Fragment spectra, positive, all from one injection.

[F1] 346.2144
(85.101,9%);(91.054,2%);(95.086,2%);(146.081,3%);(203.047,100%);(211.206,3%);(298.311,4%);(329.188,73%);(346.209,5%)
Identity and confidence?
Precursor loses NH3 to 329.188. Candidate ion formulas, none certain: C17H33NO4P+ 0.73; C22H29NNaO+ 0.13. Under C17H33NO4P+: assigned ions: 329.188 C17H30O4P+, 203.047 C8H12O4P+, 85.101 C6H13+. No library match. Retention time: 10.8 min.

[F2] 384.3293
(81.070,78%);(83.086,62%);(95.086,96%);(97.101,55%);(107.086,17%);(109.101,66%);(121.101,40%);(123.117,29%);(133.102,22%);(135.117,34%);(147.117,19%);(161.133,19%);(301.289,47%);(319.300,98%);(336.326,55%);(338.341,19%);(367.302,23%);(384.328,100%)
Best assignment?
C23H46NOS+; most likely C23H45NOS as [M+H]+. No structure assigned. Confidence 0.85. Retention time: 12.0 min.
Peaks: m/z 384.328 C23H46NOS+ precursor | m/z 367.302 C23H43OS+ loss of NH3 | m/z 338.341 C22H44NO+ loss of CH2S | m/z 336.326 C22H42NO+ loss of CH4S | m/z 319.300 C22H39O+ loss of CH7NS | m/z 301.289 C22H37+ loss of CH9NOS | m/z 161.133 C12H17+ | m/z 147.117 C11H15+ | m/z 135.117 C10H15+ | m/z 133.102 C10H13+ | m/z 123.117 C9H15+ | m/z 121.101 C9H13+ | m/z 109.101 C8H13+ | m/z 107.086 C8H11+ | m/z 97.101 C7H13+ | m/z 95.086 C7H11+ | m/z 83.086 C6H11+ | m/z 81.070 C6H9+

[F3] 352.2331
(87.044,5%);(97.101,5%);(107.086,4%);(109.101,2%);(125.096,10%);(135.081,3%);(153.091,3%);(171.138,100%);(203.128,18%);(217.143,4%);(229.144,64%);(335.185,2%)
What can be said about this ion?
C16H34NO7+; most likely C16H30O7 as [M+NH4]+. No structure assigned. A better scan would help confirm this. Confidence 0.87. Retention time: 9.3 min.
Peaks: m/z 217.143 C11H21O4+ | m/z 203.128 C10H19O4+ | m/z 171.138 C10H19O2+ | m/z 125.096 C8H13O+ | m/z 107.086 C8H11+ | m/z 97.101 C7H13+ | m/z 87.044 C4H7O2+

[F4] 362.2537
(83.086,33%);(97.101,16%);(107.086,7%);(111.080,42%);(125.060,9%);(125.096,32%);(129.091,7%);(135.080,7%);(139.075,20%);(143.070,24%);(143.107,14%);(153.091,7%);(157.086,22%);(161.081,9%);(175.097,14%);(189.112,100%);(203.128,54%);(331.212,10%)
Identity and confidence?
C18H36NO6+; most likely C18H32O6 as [M+NH4]+. No structure assigned. Confidence 0.75. Retention time: 10.4 min.
Peaks: m/z 331.212 C17H31O6+ loss of CH5N | m/z 203.128 C10H19O4+ | m/z 189.112 C9H17O4+ | m/z 175.097 C8H15O4+ | m/z 161.081 C7H13O4+ | m/z 157.086 C8H13O3+ | m/z 153.091 C9H13O2+ | m/z 143.107 C8H15O2+ | m/z 143.070 C7H11O3+ | m/z 139.075 C8H11O2+ | m/z 135.080 C9H11O+ | m/z 129.091 C7H13O2+ | m/z 125.096 C8H13O+ | m/z 125.060 C7H9O2+ | m/z 111.080 C7H11O+ | m/z 107.086 C8H11+ | m/z 97.101 C7H13+ | m/z 83.086 C6H11+

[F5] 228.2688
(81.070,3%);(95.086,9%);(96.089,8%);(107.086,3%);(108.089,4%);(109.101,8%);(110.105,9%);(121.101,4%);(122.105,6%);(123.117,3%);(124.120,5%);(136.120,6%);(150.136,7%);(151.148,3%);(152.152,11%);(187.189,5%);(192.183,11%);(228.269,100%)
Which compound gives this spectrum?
Ion formula probably C15H34N+. This spectrum alone may not be enough to confirm it. Retention time: 9.7 min.

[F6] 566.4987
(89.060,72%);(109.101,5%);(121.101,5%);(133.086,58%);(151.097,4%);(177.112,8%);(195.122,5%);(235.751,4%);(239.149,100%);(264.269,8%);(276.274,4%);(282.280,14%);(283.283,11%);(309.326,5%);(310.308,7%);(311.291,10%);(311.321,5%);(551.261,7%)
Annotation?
By mass alone: 133.086 C6H13O3+, 89.060 C4H9O2+. Commonly read as 133.086 (polyethylene glycol unit), 89.060 (polyethylene glycol unit), though other structures fit. Formula: undetermined. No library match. Retention time: 12.0 min.

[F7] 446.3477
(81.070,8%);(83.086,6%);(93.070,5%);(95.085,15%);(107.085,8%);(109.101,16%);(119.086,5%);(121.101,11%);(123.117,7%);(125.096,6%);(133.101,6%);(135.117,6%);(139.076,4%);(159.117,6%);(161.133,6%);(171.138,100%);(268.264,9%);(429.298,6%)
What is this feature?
Ion formula probably C24H48NO6+. Confidence 0.66. Retention time: 11.2 min.
Chance of each structure for C24H44O6 [M+NH4]+: 0.23 Sorbitan monooleate, CCCCCCCCC=CCCCCCCCC(=O)OCC(O)C1OCC(O)C1O | 0.77 none of these
Peaks: m/z 268.264 C17H34NO+ | m/z 171.138 C10H19O2+ | m/z 161.133 C12H17+ | m/z 159.117 C12H15+ | m/z 139.076 C8H11O2+ | m/z 135.117 C10H15+ | m/z 133.101 C10H13+ | m/z 125.096 C8H13O+ | m/z 123.117 C9H15+ | m/z 121.101 C9H13+ | m/z 119.086 C9H11+ | m/z 109.101 C8H13+ | m/z 107.085 C8H11+ | m/z 95.085 C7H11+ | m/z 93.070 C7H9+ | m/z 83.086 C6H11+ | m/z 81.070 C6H9+

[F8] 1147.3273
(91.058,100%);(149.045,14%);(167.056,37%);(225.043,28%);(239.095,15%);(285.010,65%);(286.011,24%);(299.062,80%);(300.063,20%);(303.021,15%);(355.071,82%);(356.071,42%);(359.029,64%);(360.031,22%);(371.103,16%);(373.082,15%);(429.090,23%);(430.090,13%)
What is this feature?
Reads as siloxane background ion. Confidence 0.95. Retention time: 12.5 min.

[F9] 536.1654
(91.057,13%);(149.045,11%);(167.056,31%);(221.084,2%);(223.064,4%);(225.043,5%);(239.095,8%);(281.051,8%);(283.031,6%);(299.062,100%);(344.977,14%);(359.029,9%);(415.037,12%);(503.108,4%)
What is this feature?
Reads as siloxane background ion. Confidence 0.95. Retention time: 12.0 min.

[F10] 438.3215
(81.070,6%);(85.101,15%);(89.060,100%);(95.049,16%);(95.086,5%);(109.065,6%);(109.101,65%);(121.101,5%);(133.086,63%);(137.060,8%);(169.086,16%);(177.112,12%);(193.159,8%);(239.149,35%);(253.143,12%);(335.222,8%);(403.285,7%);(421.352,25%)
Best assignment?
C25H44NO5+; most likely C25H40O5 as [M+NH4]+. No structure assigned. Confidence 0.87. Retention time: 11.1 min.
Peaks: m/z 403.285 C25H39O4+ loss of H2O + NH3 | m/z 335.222 C20H31O4+ | m/z 253.143 C14H21O4+ | m/z 193.159 C13H21O+ | m/z 169.086 C9H13O3+ | m/z 137.060 C8H9O2+ | m/z 121.101 C9H13+ | m/z 109.101 C8H13+ | m/z 109.065 C7H9O+ | m/z 95.086 C7H11+ | m/z 95.049 C6H7O+ | m/z 85.101 C6H13+ | m/z 81.070 C6H9+

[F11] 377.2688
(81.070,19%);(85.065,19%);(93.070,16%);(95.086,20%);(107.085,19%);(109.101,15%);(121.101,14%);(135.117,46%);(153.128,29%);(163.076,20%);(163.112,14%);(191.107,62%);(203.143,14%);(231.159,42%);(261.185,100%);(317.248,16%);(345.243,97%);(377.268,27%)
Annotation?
C23H37O4+; most likely C23H36O4 as [M+H]+. No structure assigned. Confidence 0.87. Retention time: 11.3 min.
Peaks: m/z 377.268 C23H37O4+ precursor | m/z 345.243 C22H33O3+ loss of CH4O | m/z 317.248 C21H33O2+ loss of C2H4O2 | m/z 261.185 C17H25O2+ | m/z 231.159 C12H23O4+ | m/z 203.143 C14H19O+ | m/z 191.107 C12H15O2+ | m/z 163.112 C11H15O+ | m/z 163.076 C10H11O2+ | m/z 153.128 C10H17O+ | m/z 135.117 C10H15+ | m/z 121.101 C9H13+ | m/z 109.101 C8H13+ | m/z 107.085 C8H11+ | m/z 95.086 C7H11+ | m/z 93.070 C7H9+ | m/z 85.065 C5H9O+ | m/z 81.070 C6H9+

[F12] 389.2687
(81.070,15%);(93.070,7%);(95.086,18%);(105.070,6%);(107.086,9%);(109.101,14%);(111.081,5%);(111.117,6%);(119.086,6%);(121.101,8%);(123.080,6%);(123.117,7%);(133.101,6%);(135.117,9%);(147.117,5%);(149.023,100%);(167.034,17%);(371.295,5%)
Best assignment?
Ion formula probably C24H37O4+. This spectrum alone may not be enough to confirm it. Confidence 0.59. Retention time: 11.1 min.
Peaks: m/z 167.034 C8H7O4+ | m/z 149.023 C8H5O3+ | m/z 147.117 C11H15+ | m/z 135.117 C10H15+ | m/z 133.101 C10H13+ | m/z 123.117 C9H15+ | m/z 123.080 C8H11O+ | m/z 121.101 C9H13+ | m/z 119.086 C9H11+ | m/z 111.117 C8H15+ | m/z 111.081 C7H11O+ | m/z 109.101 C8H13+ | m/z 107.086 C8H11+ | m/z 105.070 C8H9+ | m/z 95.086 C7H11+ | m/z 93.070 C7H9+ | m/z 81.070 C6H9+

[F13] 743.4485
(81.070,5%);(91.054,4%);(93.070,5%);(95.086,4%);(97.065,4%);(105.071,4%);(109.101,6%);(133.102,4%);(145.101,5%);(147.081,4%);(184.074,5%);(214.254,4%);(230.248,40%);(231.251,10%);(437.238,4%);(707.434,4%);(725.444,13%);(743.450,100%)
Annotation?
By mass alone: 145.101 C11H13+, 133.102 C10H13+, 109.101 C8H13+, 97.065 C6H9O+, 95.086 C7H11+, 93.070 C7H9+, 91.054 C7H7+, 81.070 C6H9+. Formula: undetermined. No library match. Retention time: 9.5 min.

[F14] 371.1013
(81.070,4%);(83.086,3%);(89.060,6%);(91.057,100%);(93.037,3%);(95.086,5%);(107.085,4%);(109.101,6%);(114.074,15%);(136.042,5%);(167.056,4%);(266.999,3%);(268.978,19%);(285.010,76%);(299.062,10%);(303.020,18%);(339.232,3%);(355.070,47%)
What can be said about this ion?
By mass alone: 109.101 C8H13+, 95.086 C7H11+, 89.060 C4H9O2+. Formula: undetermined. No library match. Retention time: 11.2 min.

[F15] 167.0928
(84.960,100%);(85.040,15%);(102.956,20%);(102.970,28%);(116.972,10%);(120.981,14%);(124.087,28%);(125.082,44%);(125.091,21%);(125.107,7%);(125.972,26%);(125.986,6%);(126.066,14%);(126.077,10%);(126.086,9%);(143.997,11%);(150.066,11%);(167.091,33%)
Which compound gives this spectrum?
Composition C7H11N4O+; not identified further. A better scan would help confirm this. Much of the strong signal is not assigned to this ion. Retention time: 13.1 min.

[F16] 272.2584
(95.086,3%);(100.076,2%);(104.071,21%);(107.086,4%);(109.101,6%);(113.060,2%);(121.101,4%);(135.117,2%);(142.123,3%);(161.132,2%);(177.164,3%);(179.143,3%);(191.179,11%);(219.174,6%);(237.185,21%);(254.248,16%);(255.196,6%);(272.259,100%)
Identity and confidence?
C16H34NO2+; most likely C16H33NO2 as [M+H]+. No structure assigned. Confidence 0.72. Retention time: 9.3 min.
Peaks: m/z 272.259 C16H34NO2+ precursor | m/z 254.248 C16H32NO+ loss of H2O | m/z 191.179 C14H23+ loss of C2H11NO2 | m/z 177.164 C13H21+ loss of C3H13NO2 | m/z 142.123 C8H16NO+ | m/z 135.117 C10H15+ | m/z 121.101 C9H13+ | m/z 113.060 C6H9O2+ | m/z 109.101 C8H13+ | m/z 107.086 C8H11+ | m/z 104.071 C4H10NO2+ | m/z 100.076 C5H10NO+ | m/z 95.086 C7H11+

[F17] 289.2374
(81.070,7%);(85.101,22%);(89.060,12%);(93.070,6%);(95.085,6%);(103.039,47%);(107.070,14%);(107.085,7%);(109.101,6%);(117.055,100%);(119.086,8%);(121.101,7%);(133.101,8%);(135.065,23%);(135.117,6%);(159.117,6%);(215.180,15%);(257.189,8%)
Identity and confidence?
C16H33O4+; most likely C16H32O4 as [M+H]+. No structure assigned. Confidence 0.88. Retention time: 11.1 min.
Peaks: m/z 135.117 C10H15+ | m/z 135.065 C5H11O4+ | m/z 133.101 C10H13+ | m/z 121.101 C9H13+ | m/z 119.086 C9H11+ | m/z 117.055 C5H9O3+ | m/z 109.101 C8H13+ | m/z 107.085 C8H11+ | m/z 107.070 C4H11O3+ | m/z 103.039 C4H7O3+ | m/z 95.085 C7H11+ | m/z 93.070 C7H9+ | m/z 85.101 C6H13+ | m/z 81.070 C6H9+

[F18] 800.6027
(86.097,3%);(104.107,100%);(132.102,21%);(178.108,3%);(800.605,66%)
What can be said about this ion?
Ion formula probably C48H82NO8+. Retention time: 12.0 min.
Peaks: m/z 800.605 C48H82NO8+ precursor | m/z 132.102 C6H14NO2+ | m/z 104.107 C5H14NO+

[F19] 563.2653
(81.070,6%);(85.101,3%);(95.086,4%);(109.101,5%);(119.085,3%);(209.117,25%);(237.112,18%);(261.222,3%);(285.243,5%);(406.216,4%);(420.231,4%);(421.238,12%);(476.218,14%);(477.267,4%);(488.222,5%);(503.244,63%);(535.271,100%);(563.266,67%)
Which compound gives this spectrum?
Ion formula probably C34H35N4O4+. Confidence 0.82. Retention time: 12.1 min.
Chance of each structure for C34H34N4O4 [M+H]+: 0.20 C=CC1=C(C)c2cc3[nH]c(cc4nc(cc5[nH]c(cc1n2)c(C)c5CCC(=O)O)C(CCOC=O)=C4C)c(C)c3C=C | 0.80 none of these
Peaks: m/z 563.266 C34H35N4O4+ precursor | m/z 535.271 C33H35N4O3+ loss of CO | m/z 503.244 C32H31N4O2+ loss of C2H4O2 | m/z 488.222 C33H30NO3+ loss of CH5N3O | m/z 237.112 C13H17O4+ | m/z 209.117 C12H17O3+ | m/z 109.101 C8H13+ | m/z 95.086 C7H11+ | m/z 81.070 C6H9+

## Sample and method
Source given for the study: environmental samples
Instrument: Q Exactive
Material: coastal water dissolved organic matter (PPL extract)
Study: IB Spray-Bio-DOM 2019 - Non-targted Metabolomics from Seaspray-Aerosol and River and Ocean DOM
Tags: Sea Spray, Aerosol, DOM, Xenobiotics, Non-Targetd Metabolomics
